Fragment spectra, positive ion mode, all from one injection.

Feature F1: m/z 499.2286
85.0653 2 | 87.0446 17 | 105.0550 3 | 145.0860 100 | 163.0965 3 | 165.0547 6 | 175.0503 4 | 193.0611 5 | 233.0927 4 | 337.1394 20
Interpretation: Small ions: 145.0860 C7H13O3+, 87.0446 C4H7O2+. It comes off at 9.2 min.

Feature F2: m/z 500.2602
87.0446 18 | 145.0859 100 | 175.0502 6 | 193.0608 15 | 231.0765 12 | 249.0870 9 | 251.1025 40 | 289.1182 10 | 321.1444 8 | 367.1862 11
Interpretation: Small ions: 145.0859 C7H13O3+, 87.0446 C4H7O2+. It comes off at 9.2 min.

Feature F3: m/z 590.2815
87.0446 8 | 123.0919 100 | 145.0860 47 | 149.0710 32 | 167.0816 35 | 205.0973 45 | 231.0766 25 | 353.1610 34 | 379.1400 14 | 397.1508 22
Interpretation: Candidate ion formulas, none certain: C28H40N5O9+ (score 0.16, explains 96%). Small ions: 167.0816 C8H11N2O2+, 149.0710 C8H9N2O+, 145.0860 C7H13O3+, 123.0919 C7H11N2+, 87.0446 C4H7O2+. It comes off at 9.2 min.

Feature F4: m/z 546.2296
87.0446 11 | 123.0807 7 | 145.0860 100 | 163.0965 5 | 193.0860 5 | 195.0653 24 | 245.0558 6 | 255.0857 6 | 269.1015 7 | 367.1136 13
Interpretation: Small ions: 145.0860 C7H13O3+, 123.0807 C8H11O+, 87.0446 C4H7O2+. It comes off at 9.3 min.

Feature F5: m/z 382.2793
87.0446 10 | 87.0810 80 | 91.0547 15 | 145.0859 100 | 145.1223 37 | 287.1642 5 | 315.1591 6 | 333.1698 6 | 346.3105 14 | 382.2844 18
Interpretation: Candidate ion formulas, none certain: C18H40NO7+ (score 0.67, explains 59%). The first would be C18H36O7 as [M+NH4]+. Assuming C18H40NO7+: fragments: 145.1223 C8H17O2+, 145.0859 C7H13O3+, 91.0547 C7H7+, 87.0810 C5H11O+, 87.0446 C4H7O2+. It comes off at 9.3 min.

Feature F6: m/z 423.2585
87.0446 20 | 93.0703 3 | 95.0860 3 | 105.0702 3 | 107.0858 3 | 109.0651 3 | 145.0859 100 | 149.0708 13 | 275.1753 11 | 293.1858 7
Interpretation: Candidate ion formulas, none certain: C20H39O9+ (score 0.56, explains 71%). The first would be C20H38O9 as [M+H]+. Assuming C20H39O9+: fragments: 145.0859 C7H13O3+, 87.0446 C4H7O2+. It comes off at 9.3 min.

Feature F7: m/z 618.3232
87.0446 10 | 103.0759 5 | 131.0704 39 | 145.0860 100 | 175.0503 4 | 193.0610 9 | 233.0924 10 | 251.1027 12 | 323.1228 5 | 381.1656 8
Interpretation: Small ions: 145.0860 C7H13O3+, 131.0704 C6H11O3+, 103.0759 C5H11O2+, 87.0446 C4H7O2+. It comes off at 9.3 min.

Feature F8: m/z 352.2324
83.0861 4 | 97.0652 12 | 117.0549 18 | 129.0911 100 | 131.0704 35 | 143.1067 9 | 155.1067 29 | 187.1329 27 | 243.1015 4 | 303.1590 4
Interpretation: Candidate ion formulas, none certain: C16H34NO7+ (score 0.58, explains 59%). The first would be C16H30O7 as [M+NH4]+. Assuming C16H34NO7+: main product ions: 187.1329 C10H19O3+, 155.1067 C9H15O2+, 143.1067 C8H15O2+, 131.0704 C6H11O3+, 129.0911 C7H13O2+, 117.0549 C5H9O3+, 97.0652 C6H9O+. It comes off at 9.3 min.

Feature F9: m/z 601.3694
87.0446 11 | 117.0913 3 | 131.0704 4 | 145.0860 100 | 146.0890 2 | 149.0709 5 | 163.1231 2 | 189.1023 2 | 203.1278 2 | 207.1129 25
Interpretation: Candidate ion formulas, none certain: C30H53N2O10+ (score 0.56, explains 83%). Assuming C30H53N2O10+: assigned ions: 207.1129 C11H15N2O2+, 149.0709 C8H9N2O+, 145.0860 C7H13O3+, 87.0446 C4H7O2+. It comes off at 9.3 min.

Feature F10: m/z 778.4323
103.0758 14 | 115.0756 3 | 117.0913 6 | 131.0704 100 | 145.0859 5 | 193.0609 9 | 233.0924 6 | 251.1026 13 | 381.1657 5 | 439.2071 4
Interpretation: Small ions: 145.0859 C7H13O3+, 131.0704 C6H11O3+, 117.0913 C6H13O2+, 103.0758 C5H11O2+. It comes off at 9.4 min.

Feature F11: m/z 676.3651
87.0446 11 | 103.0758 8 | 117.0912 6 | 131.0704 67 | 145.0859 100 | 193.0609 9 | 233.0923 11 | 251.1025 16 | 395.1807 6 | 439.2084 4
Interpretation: Small ions: 145.0859 C7H13O3+, 131.0704 C6H11O3+, 117.0912 C6H13O2+, 103.0758 C5H11O2+, 87.0446 C4H7O2+. It comes off at 9.4 min.

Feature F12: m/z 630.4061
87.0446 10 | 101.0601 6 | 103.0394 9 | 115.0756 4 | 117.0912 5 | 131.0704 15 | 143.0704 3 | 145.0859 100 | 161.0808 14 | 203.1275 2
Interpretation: Ion C29H60NO13+, likely [M+NH4]+ of C29H56O13; structure open. Estimated probability 0.89. It comes off at 9.4 min.
Assigned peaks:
  161.0808 = C7H13O4+
  145.0859 = C7H13O3+
  131.0704 = C6H11O3+
  117.0912 = C6H13O2+
  115.0756 = C6H11O2+
  103.0394 = C4H7O3+
  101.0601 = C5H9O2+
  87.0446 = C4H7O2+

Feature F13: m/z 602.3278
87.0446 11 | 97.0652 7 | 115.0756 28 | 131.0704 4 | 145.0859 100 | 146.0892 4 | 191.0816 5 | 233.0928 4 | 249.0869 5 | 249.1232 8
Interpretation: Small ions: 145.0859 C7H13O3+, 115.0756 C6H11O2+, 97.0652 C6H9O+, 87.0446 C4H7O2+. It comes off at 9.4 min.

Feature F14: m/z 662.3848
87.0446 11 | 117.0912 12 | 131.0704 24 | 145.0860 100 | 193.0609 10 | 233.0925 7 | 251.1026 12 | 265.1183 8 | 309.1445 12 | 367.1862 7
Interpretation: Small ions: 145.0860 C7H13O3+, 131.0704 C6H11O3+, 117.0912 C6H13O2+, 87.0446 C4H7O2+. It comes off at 9.4 min.

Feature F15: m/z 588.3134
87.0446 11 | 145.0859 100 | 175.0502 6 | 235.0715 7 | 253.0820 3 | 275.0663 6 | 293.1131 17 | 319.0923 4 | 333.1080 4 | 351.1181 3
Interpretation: Small ions: 145.0859 C7H13O3+, 87.0446 C4H7O2+. It comes off at 9.4 min.

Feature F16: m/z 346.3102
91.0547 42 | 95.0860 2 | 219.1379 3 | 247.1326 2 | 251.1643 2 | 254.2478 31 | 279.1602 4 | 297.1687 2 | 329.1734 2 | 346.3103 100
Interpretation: Ion C23H40NO+, likely [M]+ of C23H40NO; structure open. Class: Benzene and substituted derivatives. Estimated probability 0.83. It comes off at 9.4 min.
Assigned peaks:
  346.3103 = C23H40NO+ (precursor)
  254.2478 = C16H32NO+ (loss of C7H8)
  95.0860 = C7H11+
  91.0547 = C7H7+
Chance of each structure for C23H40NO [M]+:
  CC(=O)CCCCCCCCCCCC[N+](C)(C)Cc1ccccc1: 0.06
  CCCCCCCCCCCC(=O)CC[N+](C)(C)Cc1ccccc1 (in silico): 0.04
  CCCCCCCCC(=O)CCCCC[N+](C)(C)Cc1ccccc1 (in silico): 0.03
  something else: 0.87

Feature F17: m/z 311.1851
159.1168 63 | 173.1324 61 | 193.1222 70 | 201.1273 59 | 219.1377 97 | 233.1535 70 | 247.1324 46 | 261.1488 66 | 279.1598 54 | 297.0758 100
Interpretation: Ion C17H27O5+, likely [M+H]+ of C17H26O5; structure open. Estimated probability 0.87. It comes off at 9.4 min.
Assigned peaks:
  279.1598 = C16H23O4+ (loss of CH4O)
  261.1488 = C16H21O3+ (loss of CH6O2)
  233.1535 = C15H21O2+ (loss of C2H6O3)
  219.1377 = C14H19O2+ (loss of C3H8O3)
  201.1273 = C14H17O+
  193.1222 = C12H17O2+
  173.1324 = C13H17+
  159.1168 = C12H15+

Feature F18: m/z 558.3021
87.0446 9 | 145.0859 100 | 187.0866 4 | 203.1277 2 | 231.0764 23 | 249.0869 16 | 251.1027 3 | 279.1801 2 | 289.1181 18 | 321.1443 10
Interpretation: Small ions: 145.0859 C7H13O3+, 87.0446 C4H7O2+. It comes off at 9.5 min.

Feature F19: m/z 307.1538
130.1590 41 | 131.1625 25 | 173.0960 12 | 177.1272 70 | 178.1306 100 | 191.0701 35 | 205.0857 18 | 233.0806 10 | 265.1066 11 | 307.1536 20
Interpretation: Ion C17H23O5+, likely [M+H]+ of C17H22O5; structure open. It comes off at 9.5 min.

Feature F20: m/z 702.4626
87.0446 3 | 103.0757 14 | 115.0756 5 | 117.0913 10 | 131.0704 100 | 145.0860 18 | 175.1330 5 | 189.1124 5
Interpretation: Ion C33H68NO14+, likely [M+NH4]+ of C33H64O14; structure open. Estimated probability 0.89. It comes off at 9.5 min.
Assigned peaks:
  189.1124 = C9H17O4+
  175.1330 = C9H19O3+
  145.0860 = C7H13O3+
  131.0704 = C6H11O3+
  117.0913 = C6H13O2+
  115.0756 = C6H11O2+
  103.0757 = C5H11O2+

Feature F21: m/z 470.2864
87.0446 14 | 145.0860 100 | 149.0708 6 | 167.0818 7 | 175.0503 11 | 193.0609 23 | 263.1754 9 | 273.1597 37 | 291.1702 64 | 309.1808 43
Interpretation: Small ions: 167.0818 C8H11N2O2+, 145.0860 C7H13O3+, 87.0446 C4H7O2+. It comes off at 9.5 min.

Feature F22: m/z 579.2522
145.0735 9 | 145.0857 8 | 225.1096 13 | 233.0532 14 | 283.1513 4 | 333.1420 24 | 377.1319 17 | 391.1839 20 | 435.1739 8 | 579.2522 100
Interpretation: No confident match or formula. It comes off at 9.5 min.

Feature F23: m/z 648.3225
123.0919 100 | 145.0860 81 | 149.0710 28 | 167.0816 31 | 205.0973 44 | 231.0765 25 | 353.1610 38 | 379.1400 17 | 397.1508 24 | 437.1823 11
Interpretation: Small ions: 167.0816 C8H11N2O2+, 149.0710 C8H9N2O+, 145.0860 C7H13O3+, 123.0919 C7H11N2+. It comes off at 9.5 min.

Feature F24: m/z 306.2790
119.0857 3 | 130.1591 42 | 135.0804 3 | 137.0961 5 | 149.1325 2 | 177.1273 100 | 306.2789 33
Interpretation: Ion C20H36NO+, likely [M+H]+ of C20H35NO; structure open. Class: Benzene and substituted derivatives. Estimated probability 0.78. It comes off at 9.5 min.
Assigned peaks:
  306.2789 = C20H36NO+ (precursor)
  177.1273 = C12H17O+
  137.0961 = C9H13O+
  130.1591 = C8H20N+
Chance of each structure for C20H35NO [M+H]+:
  2-tert-butyl-6-[(dibutylamino)methyl]-4-methylphenol, CCCCN(CCCC)Cc1cc(C)cc(C(C)(C)C)c1O: 0.34
  2-tert-butyl-4-[(dibutylamino)methyl]-6-methylphenol, CCCCN(CCCC)Cc1cc(C)c(O)c(C(C)(C)C)c1: 0.04
  something else: 0.62

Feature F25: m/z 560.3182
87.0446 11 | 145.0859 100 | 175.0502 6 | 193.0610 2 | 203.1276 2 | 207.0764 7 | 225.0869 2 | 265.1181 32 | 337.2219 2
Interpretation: Small ions: 145.0859 C7H13O3+, 87.0446 C4H7O2+. It comes off at 9.5 min.

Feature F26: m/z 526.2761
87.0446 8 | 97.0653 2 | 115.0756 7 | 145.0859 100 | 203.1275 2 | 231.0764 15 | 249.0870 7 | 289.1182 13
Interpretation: Small ions: 145.0859 C7H13O3+, 115.0756 C6H11O2+, 87.0446 C4H7O2+. It comes off at 9.6 min.

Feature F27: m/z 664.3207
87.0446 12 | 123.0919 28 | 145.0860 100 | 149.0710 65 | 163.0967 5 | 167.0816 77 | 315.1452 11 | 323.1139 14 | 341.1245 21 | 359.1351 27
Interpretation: Small ions: 167.0816 C8H11N2O2+, 163.0967 C7H15O4+, 149.0710 C8H9N2O+, 145.0860 C7H13O3+, 123.0919 C7H11N2+, 87.0446 C4H7O2+. It comes off at 9.6 min.

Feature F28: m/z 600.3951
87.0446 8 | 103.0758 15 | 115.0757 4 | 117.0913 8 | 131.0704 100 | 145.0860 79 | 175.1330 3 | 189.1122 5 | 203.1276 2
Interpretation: Ion C28H58NO12+, likely [M+NH4]+ of C28H54O12; structure open. Estimated probability 0.88. It comes off at 9.6 min.
Assigned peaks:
  189.1122 = C9H17O4+
  145.0860 = C7H13O3+
  131.0704 = C6H11O3+
  117.0913 = C6H13O2+
  103.0758 = C5H11O2+
  87.0446 = C4H7O2+

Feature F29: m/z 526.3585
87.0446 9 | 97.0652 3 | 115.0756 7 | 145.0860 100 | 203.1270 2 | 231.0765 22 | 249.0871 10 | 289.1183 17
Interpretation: Ion C25H52NO10+, likely [M+NH4]+ of C25H48O10; structure open. Estimated probability 0.74. It comes off at 9.7 min.
Assigned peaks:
  145.0860 = C7H13O3+
  115.0756 = C6H11O2+
  87.0446 = C4H7O2+

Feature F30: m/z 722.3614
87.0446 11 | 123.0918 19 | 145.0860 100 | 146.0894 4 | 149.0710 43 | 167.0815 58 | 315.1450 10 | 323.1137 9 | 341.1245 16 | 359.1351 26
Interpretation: Candidate ion formulas, none certain: C37H53N3NaO10+ (score 0.09, explains 97%). Small ions: 167.0815 C8H11N2O2+, 149.0710 C8H9N2O+, 145.0860 C7H13O3+, 123.0918 C7H11N2+, 87.0446 C4H7O2+. It comes off at 9.7 min.

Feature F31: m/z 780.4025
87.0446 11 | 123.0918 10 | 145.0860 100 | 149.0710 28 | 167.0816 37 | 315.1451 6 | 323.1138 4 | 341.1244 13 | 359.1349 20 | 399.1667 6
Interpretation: Small ions: 167.0816 C8H11N2O2+, 149.0710 C8H9N2O+, 145.0860 C7H13O3+, 123.0918 C7H11N2+, 87.0446 C4H7O2+. It comes off at 9.7 min.

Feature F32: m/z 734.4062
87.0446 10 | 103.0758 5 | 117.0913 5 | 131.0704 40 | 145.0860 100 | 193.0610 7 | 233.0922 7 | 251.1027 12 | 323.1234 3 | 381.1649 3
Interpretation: Small ions: 145.0860 C7H13O3+, 131.0704 C6H11O3+, 117.0913 C6H13O2+, 103.0758 C5H11O2+, 87.0446 C4H7O2+. It comes off at 9.7 min.

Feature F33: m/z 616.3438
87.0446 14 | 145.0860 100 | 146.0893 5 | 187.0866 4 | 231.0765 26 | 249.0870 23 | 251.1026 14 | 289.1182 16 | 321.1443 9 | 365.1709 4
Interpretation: Small ions: 145.0860 C7H13O3+, 87.0446 C4H7O2+. It comes off at 9.8 min.

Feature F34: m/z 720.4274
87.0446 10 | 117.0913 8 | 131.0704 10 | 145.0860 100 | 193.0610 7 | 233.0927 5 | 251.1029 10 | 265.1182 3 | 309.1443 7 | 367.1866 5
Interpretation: Small ions: 145.0860 C7H13O3+, 131.0704 C6H11O3+, 117.0913 C6H13O2+, 87.0446 C4H7O2+. It comes off at 9.8 min.

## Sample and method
Source given for the study: environmental samples
Acquired on: Q Exactive
Preparation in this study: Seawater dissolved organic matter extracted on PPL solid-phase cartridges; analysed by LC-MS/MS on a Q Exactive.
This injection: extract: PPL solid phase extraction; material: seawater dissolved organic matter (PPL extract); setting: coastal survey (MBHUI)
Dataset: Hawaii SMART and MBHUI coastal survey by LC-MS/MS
Tags: DOM, Hawaii, Non-targeted LC-MS/MS
